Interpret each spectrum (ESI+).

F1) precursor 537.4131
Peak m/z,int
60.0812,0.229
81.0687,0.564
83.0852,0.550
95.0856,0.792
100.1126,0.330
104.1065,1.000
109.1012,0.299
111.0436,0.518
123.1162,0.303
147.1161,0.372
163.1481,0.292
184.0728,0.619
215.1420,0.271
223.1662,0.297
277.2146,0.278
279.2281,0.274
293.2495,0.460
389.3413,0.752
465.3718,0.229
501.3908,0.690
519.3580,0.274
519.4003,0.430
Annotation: Mass differences fit 2 H2O to 501.3908. Fragments with one fitting formula: 163.1481 C12H19+, 111.0436 C6H7O2+, 109.1012 C8H13+, 104.1065 C5H14NO+, 95.0856 C7H11+, 83.0852 C6H11+. Often a marker: 104.1065 (choline); isomers are possible.

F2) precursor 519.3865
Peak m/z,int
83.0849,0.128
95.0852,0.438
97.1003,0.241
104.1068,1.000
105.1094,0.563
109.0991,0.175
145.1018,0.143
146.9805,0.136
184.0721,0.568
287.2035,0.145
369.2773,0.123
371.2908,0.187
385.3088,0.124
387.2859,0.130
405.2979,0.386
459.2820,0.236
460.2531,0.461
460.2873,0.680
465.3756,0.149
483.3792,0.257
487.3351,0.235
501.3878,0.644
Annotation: Fragments with one fitting formula: 104.1068 C5H14NO+, 95.0852 C7H11+. Often a marker: 104.1068 (choline); isomers are possible.

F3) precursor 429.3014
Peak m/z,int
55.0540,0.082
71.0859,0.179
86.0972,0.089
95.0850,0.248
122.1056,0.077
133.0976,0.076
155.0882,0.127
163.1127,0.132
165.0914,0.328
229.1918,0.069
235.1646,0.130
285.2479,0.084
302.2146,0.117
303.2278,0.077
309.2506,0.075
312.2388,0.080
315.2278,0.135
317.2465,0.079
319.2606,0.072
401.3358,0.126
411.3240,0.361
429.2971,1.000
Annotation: Fragments with one fitting formula: 95.0850 C7H11+, 71.0859 C5H11+, 55.0540 C4H7+.

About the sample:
Source: Homo sapiens
Acquired on: 6545 Q-TOF LC/MS
Study: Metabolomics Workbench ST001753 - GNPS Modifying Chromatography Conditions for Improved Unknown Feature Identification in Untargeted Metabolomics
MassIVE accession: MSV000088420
